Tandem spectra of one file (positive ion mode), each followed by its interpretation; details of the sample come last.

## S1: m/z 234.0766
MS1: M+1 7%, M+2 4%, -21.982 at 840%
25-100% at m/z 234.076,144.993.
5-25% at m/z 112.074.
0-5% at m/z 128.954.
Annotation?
Peaks explained: 144.993 C3H6NaO3S+, 112.074 C4H11NNaO+. Best ion formula, uncertain: C7H17NNaO4S+. Likely class: Organic sulfonic acids and derivatives. Confidence 0.68. It comes off at 15.9 min. Energy setting: 35.
Possible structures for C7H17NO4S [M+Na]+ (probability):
C[N+](C)(CCO)CCCS(=O)(=O)[O-] (30%)
something else (70%)

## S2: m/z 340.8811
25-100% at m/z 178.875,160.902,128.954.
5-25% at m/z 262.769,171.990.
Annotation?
Reads as inorganic or metal-containing ion. Confidence 0.65. The spectrum may be mixed. It comes off at 15.9 min. Energy setting: 35.

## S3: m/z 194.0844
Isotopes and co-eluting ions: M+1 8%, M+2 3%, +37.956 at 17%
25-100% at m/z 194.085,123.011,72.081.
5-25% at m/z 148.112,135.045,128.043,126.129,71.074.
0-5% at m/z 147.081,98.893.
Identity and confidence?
Best ion formula, uncertain: C7H16NO3S+. Confidence 0.77. It comes off at 16.0 min. Energy setting: 35.

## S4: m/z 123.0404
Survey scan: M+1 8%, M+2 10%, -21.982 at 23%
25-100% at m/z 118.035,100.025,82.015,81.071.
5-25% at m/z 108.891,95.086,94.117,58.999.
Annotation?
Probably not a sample metabolite as such: magnesium adduct ion, MgC4H7N2O+. Confidence 0.92. It comes off at 16.0 min. Energy setting: 35.

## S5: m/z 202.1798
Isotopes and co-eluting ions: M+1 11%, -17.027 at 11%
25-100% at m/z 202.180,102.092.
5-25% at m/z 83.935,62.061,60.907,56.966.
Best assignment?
[M+H]+ of C11H23NO2, probably 4-Hydroxy-1-(2-hydroxyethyl)-2,2,6,6-tetramethylpiperidine, CC1(C)CC(O)CC(C)(C)N1CCO. Confidence 0.77. It comes off at 16.2 min. Energy setting: 35.
Possible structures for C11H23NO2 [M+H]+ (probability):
4-Hydroxy-1-(2-hydroxyethyl)-2,2,6,6-tetramethylpiperidine, CC1(C)CC(O)CC(C)(C)N1CCO (77%)
something else (23%)

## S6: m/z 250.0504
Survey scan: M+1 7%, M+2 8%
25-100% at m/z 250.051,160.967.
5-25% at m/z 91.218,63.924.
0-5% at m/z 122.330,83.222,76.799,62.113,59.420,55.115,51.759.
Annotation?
Ion formula C7H17KNO4S+; adduct and structure open. This ion alone may not settle the call. Confidence 0.97. It comes off at 16.3 min. Energy setting: 35.

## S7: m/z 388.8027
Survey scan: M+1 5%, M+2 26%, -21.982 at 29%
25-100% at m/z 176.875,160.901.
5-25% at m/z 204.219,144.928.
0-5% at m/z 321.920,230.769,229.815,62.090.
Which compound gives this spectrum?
Reads as inorganic or metal-containing ion. Confidence 0.80. It comes off at 16.3 min. Energy setting: 35.

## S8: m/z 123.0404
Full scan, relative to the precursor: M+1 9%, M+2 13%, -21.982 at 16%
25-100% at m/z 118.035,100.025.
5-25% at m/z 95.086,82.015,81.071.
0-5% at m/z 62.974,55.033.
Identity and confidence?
Probably not a sample metabolite as such: magnesium adduct ion, MgC4H7N2O+. Confidence 0.92. It comes off at 16.5 min. Energy setting: 35.

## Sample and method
Organism or sample type: Homo sapiens
Instrument: Thermo Q Exactive Orbitrap
Run details: material: primary NK cells from blood; time: day 3; treatment: IL-2 and IL-15 stimulation
Title: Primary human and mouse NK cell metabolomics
